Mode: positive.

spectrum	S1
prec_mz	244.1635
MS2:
86.0956	100 [C5H12N+]
87.0974	14
116.0735	8
120.0802	35 [C8H10N+]
129.1020	27 [C6H13N2O+]
130.0848	19 [C6H12NO2+]
130.1043	8
136.0742	16 [C8H10NO+]
147.1112	36 [C6H15N2O2+ loss of C5H7NO]
155.1162	8 [C8H15N2O+ loss of C3H7NO2]
169.0863	8
169.1313	12 [C9H17N2O+ loss of C2H5NO2]
175.1159	11
178.0568	8
195.0867	8
197.1329	17
209.0914	8
215.1393	16
221.7952	9
227.1381	31 [C11H19N2O3+ loss of NH3]
240.1335	9
244.1627	20 [C11H22N3O3+ (precursor)]
END
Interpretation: Ion C11H22N3O3+, likely [M+H]+ of C11H21N3O3; structure open. Elutes at 1.9 min.

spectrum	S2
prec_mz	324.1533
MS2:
86.0952	8 [C5H12N+]
113.0690	3
120.0792	46 [C8H10N+]
121.0818	4
129.1001	3
131.0801	25 [C5H11N2O2+]
143.1189	2
147.1104	3
149.0583	3
159.0743	78 [C6H11N2O3+]
160.0767	6
166.0840	100 [C9H12NO2+]
167.0874	10
187.1045	2
207.1097	7 [C11H15N2O2+]
235.1040	7 [C12H15N2O3+ loss of C3H7NO2]
253.1162	54 [C12H17N2O4+ loss of C3H5NO]
254.1193	5
288.1324	5 [C15H18N3O3+ loss of 2 H2O]
306.1423	11 [C15H20N3O4+ loss of H2O]
307.1431	2
324.1536	45 [C15H22N3O5+ (precursor)]
END
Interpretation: [M+H]+ of C15H21N3O5; probably Ala-Ser-Phe, CC(N)C(=O)NC(CO)C(=O)NC(Cc1ccccc1)C(=O)O or a near isomer. Elutes at 2.0 min.
Chance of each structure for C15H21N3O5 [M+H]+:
Ala-Ser-Phe, CC(N)C(=O)NC(CO)C(=O)NC(Cc1ccccc1)C(=O)O: 74%
none of these: 26%

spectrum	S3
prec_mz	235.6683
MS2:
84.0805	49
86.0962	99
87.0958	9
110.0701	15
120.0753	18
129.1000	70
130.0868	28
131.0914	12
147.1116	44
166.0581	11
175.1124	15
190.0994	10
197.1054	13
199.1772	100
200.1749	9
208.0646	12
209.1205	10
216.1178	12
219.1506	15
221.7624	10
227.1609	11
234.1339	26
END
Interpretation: No confident formula. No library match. Elutes at 2.0 min.

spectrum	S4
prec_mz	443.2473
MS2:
84.0812	4 [C5H10N+]
86.0954	8 [C5H12N+]
102.0537	5 [C4H8NO2+]
116.0679	10
129.0992	4
153.1367	7 [C9H17N2+]
181.1304	10 [C10H17N2O+]
199.1404	9 [C10H19N2O2+]
201.1204	7 [C9H17N2O3+]
215.1367	23 [C10H19N2O3+]
227.0998	25 [C10H15N2O4+]
228.1028	5
229.1147	12 [C10H17N2O4+]
245.1102	4 [C10H17N2O5+]
283.1600	4
300.1904	4
328.1839	17 [C15H26N3O5+]
364.1971	8
377.7006	4
426.2326	7
441.2489	4
443.2481	100 [C20H35N4O7+ (precursor)]
END
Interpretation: Ion formula probably C20H35N4O7+. Elutes at 2.0 min.

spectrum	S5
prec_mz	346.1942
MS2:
84.0790	12 [C5H10N+]
86.0950	68 [C5H12N+]
110.0706	20 [C5H8N3+]
116.0692	15 [C5H10NO2+]
118.0860	20 [C5H12NO2+]
129.1003	30 [C6H13N2O+]
136.0733	32 [C8H10NO+]
147.1105	15 [C6H15N2O2+]
159.0890	20 [C10H11N2+]
199.1770	31 [C11H23N2O+]
201.1219	35 [C9H17N2O3+]
217.1507	35 [C10H21N2O3+]
227.1733	52 [C12H23N2O2+]
228.1733	13
229.1155	81 [C10H17N2O4+]
303.1414	26
320.1723	24
328.1884	15
337.6845	19
344.2008	29
344.6902	16
346.1925	100 [C15H28N3O6+ (precursor)]
END
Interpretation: Ion formula probably C15H28N3O6+. This scan alone may not settle the call. Elutes at 2.0 min.
Chance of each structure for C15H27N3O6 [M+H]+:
Leu-Val-Asp, CC(C)CC(N)C(=O)NC(C(=O)NC(CC(=O)O)C(=O)O)C(C)C: 14%
Val-Leu-Asp, CC(C)CC(NC(=O)C(N)C(C)C)C(=O)NC(CC(=O)O)C(=O)O: 7%
Ile-Val-Asp, CCC(C)C(N)C(=O)NC(C(=O)NC(CC(=O)O)C(=O)O)C(C)C: 6%
none of these: 73%

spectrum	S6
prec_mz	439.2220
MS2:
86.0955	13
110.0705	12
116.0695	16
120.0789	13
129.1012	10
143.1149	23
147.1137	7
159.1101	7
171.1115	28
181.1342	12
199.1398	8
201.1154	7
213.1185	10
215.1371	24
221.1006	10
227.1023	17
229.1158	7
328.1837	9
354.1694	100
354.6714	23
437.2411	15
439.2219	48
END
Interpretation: Small ions: 116.0695 C5H10NO2+, 86.0955 C5H12N+. No confident formula. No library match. Elutes at 2.0 min.

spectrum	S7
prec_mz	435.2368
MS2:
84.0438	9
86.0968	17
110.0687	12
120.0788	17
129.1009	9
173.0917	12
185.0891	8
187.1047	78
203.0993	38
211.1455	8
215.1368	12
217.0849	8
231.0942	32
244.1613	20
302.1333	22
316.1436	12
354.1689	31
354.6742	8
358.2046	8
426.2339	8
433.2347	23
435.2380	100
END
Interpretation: Small ions: 86.0968 C5H12N+, 84.0438 C4H6NO+. Possible markers: 86.0968 (leucine or isoleucine immonium). No confident formula. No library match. Elutes at 2.0 min.

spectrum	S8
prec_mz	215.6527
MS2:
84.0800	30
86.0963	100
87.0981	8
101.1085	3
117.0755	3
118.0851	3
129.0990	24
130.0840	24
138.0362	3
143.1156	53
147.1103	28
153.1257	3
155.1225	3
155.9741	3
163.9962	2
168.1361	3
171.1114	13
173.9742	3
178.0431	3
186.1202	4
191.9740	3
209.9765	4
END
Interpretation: No confident formula. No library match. Elutes at 2.0 min.

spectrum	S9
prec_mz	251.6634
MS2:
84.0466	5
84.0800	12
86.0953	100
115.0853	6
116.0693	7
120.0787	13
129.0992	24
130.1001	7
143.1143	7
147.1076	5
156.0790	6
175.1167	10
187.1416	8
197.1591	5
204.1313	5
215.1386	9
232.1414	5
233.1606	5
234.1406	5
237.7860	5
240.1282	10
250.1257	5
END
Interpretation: No confident formula. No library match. Elutes at 2.0 min.

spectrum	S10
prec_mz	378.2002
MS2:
84.0796	7 [C5H10N+]
86.0965	15 [C5H12N+]
116.0687	52 [C5H10NO2+]
120.0794	14 [C8H10N+]
136.0734	99 [C8H10NO+]
137.0780	9
147.1093	8
181.0961	10 [C9H13N2O2+]
209.0914	10 [C10H13N2O3+]
217.1307	10 [C13H17N2O+]
235.1420	9 [C13H19N2O2+]
244.1650	9
246.1124	11
247.1106	10 [C18H15O+]
263.1367	88 [C14H19N2O3+]
264.1333	12
279.1289	35 [C14H19N2O4+ loss of C5H9NO]
358.1402	11
361.1742	11 [C19H25N2O5+ loss of NH3]
376.1991	8
376.6898	8
378.1998	100 [C19H28N3O5+ (precursor)]
END
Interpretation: Tentatively Val-Tyr-Pro, CC(C)C(N)C(=O)NC(Cc1ccc(O)cc1)C(=O)N1CCCC1C(=O)O or a related isomer (C19H27N3O5, [M+H]+). Class: Carboxylic acids and derivatives. Elutes at 2.0 min.
Chance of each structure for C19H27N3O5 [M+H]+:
Val-Tyr-Pro, CC(C)C(N)C(=O)NC(Cc1ccc(O)cc1)C(=O)N1CCCC1C(=O)O: 13%
Tyr-Val-Pro, CC(C)C(NC(=O)C(N)Cc1ccc(O)cc1)C(=O)N1CCCC1C(=O)O: 4%
none of these: 83%

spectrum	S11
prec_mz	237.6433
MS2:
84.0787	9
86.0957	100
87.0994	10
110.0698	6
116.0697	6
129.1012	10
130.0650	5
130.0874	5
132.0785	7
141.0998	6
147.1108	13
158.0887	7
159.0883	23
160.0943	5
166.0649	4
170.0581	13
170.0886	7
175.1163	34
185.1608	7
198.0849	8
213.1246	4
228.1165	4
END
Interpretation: No confident formula. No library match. Elutes at 2.1 min.

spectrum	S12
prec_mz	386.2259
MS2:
84.0446	5 [C4H6NO+]
84.0806	4 [C5H10N+]
86.0952	14 [C5H12N+]
110.0699	10 [C5H8N3+]
129.0987	5
136.0727	7
143.1155	7 [C7H15N2O+]
156.0748	14 [C6H10N3O2+]
157.1316	4 [C8H17N2O+]
159.1184	3
170.0786	4 [C8H12NO3+]
173.1285	11 [C8H17N2O2+]
215.1366	4 [C10H19N2O3+]
217.1204	4
229.1518	7 [C11H21N2O3+]
244.1625	4 [C11H22N3O3+]
305.1391	5
338.2013	8 [C17H28N3O4+ loss of CH4O2]
340.2221	11 [C17H30N3O4+ loss of CH2O2]
341.2190	5
384.2104	30
386.2258	100 [C18H32N3O6+ (precursor)]
END
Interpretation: Ion formula probably C18H32N3O6+. This scan alone may not settle the call. Elutes at 2.1 min.

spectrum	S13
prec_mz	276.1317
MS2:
84.0431	7 [C4H6NO+]
84.0775	8
86.0946	21 [C5H12N+]
118.0634	9 [C8H8N+]
120.0776	20
129.1011	16 [C6H13N2O+]
130.0860	8 [C6H12NO2+]
136.0736	12 [C8H10NO+]
144.0784	14 [C10H10N+]
146.0584	20 [C9H8NO+]
147.1071	7
158.0792	6 [C7H12NO3+]
159.0883	12
170.0574	17 [C11H8NO+]
175.1177	18
183.1426	7
185.1629	8
188.0683	100 [C11H10NO2+ loss of C3H8N2O]
189.0737	13
205.0954	40 [C11H13N2O2+ loss of C3H5NO]
206.0979	10
276.1330	75 [C14H18N3O3+ (precursor)]
END
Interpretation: Tentatively Alanyl-tryptophan, CC(N)C(=O)NC(Cc1c[nH]c2ccccc12)C(=O)O or a related isomer (C14H17N3O3, [M+H]+). Elutes at 2.1 min.
Chance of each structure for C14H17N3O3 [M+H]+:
Alanyl-tryptophan, CC(N)C(=O)NC(Cc1c[nH]c2ccccc12)C(=O)O: 67%
none of these: 33%

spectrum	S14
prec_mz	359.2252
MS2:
84.0435	12 [C4H6NO+]
86.0952	77 [C5H12N+]
110.0684	14
116.0691	34 [C5H10NO2+]
118.0839	16
120.0780	14 [C8H10N+]
129.1000	19 [C6H13N2O+]
136.0745	14 [C8H10NO+]
173.1257	17 [C8H17N2O2+]
187.1061	15 [C8H15N2O3+]
196.1430	21 [C10H18N3O+]
197.1277	41 [C10H17N2O2+]
199.1790	25 [C11H23N2O+]
214.1510	14 [C10H20N3O2+]
227.1734	56 [C12H23N2O2+]
229.1519	32 [C11H21N2O3+]
242.1427	15
243.1330	12 [C11H19N2O4+]
247.1261	16 [C10H19N2O5+]
341.2181	23 [C16H29N4O4+ loss of H2O]
357.2179	100
359.2243	25 [C16H31N4O5+ (precursor)]
END
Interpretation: Ion C16H31N4O5+, likely [M+H]+ of C16H30N4O5; structure open. Elutes at 2.1 min.

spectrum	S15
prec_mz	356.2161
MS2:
84.0427	3 [C4H6NO+]
86.0949	13 [C5H12N+]
110.0697	8 [C5H8N3+]
116.0686	7 [C5H10NO2+]
129.0994	5 [C6H13N2O+]
132.1006	3 [C6H14NO2+]
136.0735	3 [C8H10NO+]
155.0796	2 [C7H11N2O2+]
156.0747	10 [C6H10N3O2+]
175.1169	3
183.1104	4 [C9H15N2O2+]
196.1431	2 [C10H18N3O+]
197.1265	3 [C10H17N2O2+]
201.1225	6 [C9H17N2O3+]
229.1148	3 [C10H17N2O4+]
229.1519	5 [C11H21N2O3+]
251.1392	3
310.2083	9 [C16H28N3O3+ loss of CH2O2]
311.2146	3
341.2129	4
354.1920	3
356.2159	100 [C17H30N3O5+ (precursor)]
END
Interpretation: Ion formula probably C17H30N3O5+. Elutes at 2.1 min.

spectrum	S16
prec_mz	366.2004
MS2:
86.0954	81 [C5H12N+]
110.0694	19 [C5H8N3+]
120.0790	100 [C8H10N+]
129.0992	16
136.0729	28 [C8H10NO+]
143.1173	13 [C7H15N2O+]
147.1140	17 [C11H15+]
155.0805	19 [C7H11N2O2+]
159.0723	11
171.1124	13 [C8H15N2O2+]
173.0880	14
175.1186	13
201.0810	15
219.1458	64 [C13H19N2O+]
247.1448	71
248.1441	21
261.1521	12
348.1869	11 [C18H26N3O4+ loss of H2O]
364.1518	16
364.1790	18
364.2163	15
366.2036	45
END
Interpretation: Ion formula probably C18H28N3O5+. Elutes at 2.1 min.
Chance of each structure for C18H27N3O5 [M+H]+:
Leu-Ser-Phe, CC(C)CC(N)C(=O)NC(CO)C(=O)NC(Cc1ccccc1)C(=O)O: 15%
Ser-Leu-Phe, CC(C)CC(NC(=O)C(N)CO)C(=O)NC(Cc1ccccc1)C(=O)O: 6%
Phe-Val-Thr, CC(C)C(NC(=O)C(N)Cc1ccccc1)C(=O)NC(C(=O)O)C(C)O: 4%
Leu-Phe-Ser, CC(C)CC(N)C(=O)NC(Cc1ccccc1)C(=O)NC(CO)C(=O)O: 3%
none of these: 72%

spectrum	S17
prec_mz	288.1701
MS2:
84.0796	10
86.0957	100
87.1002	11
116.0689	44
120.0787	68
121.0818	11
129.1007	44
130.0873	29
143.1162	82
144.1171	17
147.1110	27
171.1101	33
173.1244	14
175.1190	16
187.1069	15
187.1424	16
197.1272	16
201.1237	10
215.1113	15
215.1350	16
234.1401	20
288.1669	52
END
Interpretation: Small ions: 116.0689 C5H10NO2+, 86.0957 C5H12N+, 84.0796 C5H10N+. Possible markers: 86.0957 (leucine or isoleucine immonium). Formula candidates: C16H22N3O2+, score 0.27. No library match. Elutes at 2.1 min.

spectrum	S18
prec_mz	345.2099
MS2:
86.0957	71 [C5H12N+]
116.0706	21 [C5H10NO2+]
118.0847	17 [C5H12NO2+]
120.0805	18 [C8H10N+]
129.1012	20 [C6H13N2O+]
136.0724	14
155.1155	16 [C8H15N2O+]
181.0951	17 [C9H13N2O2+]
183.1082	14 [C4H15N4O4+]
187.1045	20 [C8H15N2O3+]
200.1362	100 [C9H18N3O2+]
201.1360	15 [C13H17N2+]
209.0883	14
215.1374	23 [C10H19N2O3+]
227.1715	20 [C12H23N2O2+]
228.1315	94 [C10H18N3O3+]
230.1249	13 [C13H16N3O+]
258.1224	13
326.1673	38
343.1837	21
343.7066	14
345.2106	38 [C15H29N4O5+ (precursor)]
END
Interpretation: Ion C15H29N4O5+, likely [M+H]+ of C15H28N4O5; structure open. Elutes at 2.1 min.

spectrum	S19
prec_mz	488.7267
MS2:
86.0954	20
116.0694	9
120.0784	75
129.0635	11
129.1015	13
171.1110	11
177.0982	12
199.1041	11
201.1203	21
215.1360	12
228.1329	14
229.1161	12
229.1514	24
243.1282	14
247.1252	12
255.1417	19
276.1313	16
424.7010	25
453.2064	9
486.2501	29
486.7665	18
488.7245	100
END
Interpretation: Small ions: 116.0694 C5H10NO2+, 86.0954 C5H12N+. Possible markers: 86.0954 (leucine or isoleucine immonium). No confident formula. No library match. Elutes at 2.1 min.

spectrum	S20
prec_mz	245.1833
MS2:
79.0521	4 [C6H7+]
84.0799	19 [C5H10N+]
85.0288	9 [C4H5O2+]
86.0959	75 [C5H12N+]
101.1086	4
102.0362	6
114.0897	14 [C6H12NO+]
118.0836	10 [C5H12NO2+]
120.0790	12 [C8H10N+]
129.1015	9 [C6H13N2O+]
132.1000	6 [C6H14NO2+]
133.1033	5
143.1152	4 [C7H15N2O+]
147.1124	7 [C6H15N2O2+ loss of C6H10O]
158.0595	6
183.1176	5
187.0926	6
201.1224	15 [C9H17N2O3+ loss of C3H8]
209.0891	5
224.1388	6
228.1661	5
245.1831	100 [C12H25N2O3+ (precursor)]
END
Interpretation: Ion formula probably C12H25N2O3+. May be an in-source fragment. Elutes at 2.2 min.

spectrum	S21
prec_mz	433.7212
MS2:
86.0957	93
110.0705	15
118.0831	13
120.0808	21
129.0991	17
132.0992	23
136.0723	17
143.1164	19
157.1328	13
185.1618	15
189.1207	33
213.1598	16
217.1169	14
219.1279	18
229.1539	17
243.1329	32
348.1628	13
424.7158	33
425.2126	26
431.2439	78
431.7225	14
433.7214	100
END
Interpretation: Small ions: 86.0957 C5H12N+. Possible markers: 86.0957 (leucine or isoleucine immonium). No confident formula. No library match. Elutes at 2.2 min.

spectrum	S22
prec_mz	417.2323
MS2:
84.0803	9 [C5H10N+]
86.0959	37 [C5H12N+]
120.0784	14 [C8H10N+]
129.1022	10 [C6H13N2O+]
136.0741	12 [C8H10NO+]
143.1156	12 [C7H15N2O+]
159.0724	8
173.1247	14
186.0860	12 [C7H12N3O3+]
187.1072	7 [C8H15N2O3+]
201.1205	15 [C9H17N2O3+]
203.1376	8 [C9H19N2O3+]
215.0972	7 [C4H15N4O6+]
215.1361	100 [C10H19N2O3+]
216.1417	16
243.1314	14 [C11H19N2O4+]
285.1540	11 [C12H21N4O4+]
407.7154	9
414.7285	13
415.2466	22
415.7268	12
417.2314	45 [C18H33N4O7+ (precursor)]
END
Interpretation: Ion C18H33N4O7+, likely [M+H]+ of C18H32N4O7; structure open. Elutes at 2.2 min.

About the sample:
Organism or sample type: Mus musculus
MS platform: maXis
Preparation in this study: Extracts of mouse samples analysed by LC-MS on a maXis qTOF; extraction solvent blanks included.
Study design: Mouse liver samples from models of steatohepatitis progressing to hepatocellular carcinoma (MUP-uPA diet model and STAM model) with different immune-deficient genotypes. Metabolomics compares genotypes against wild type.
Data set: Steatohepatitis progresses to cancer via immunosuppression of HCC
Tags: HCC, NAFLD, NASH
Repository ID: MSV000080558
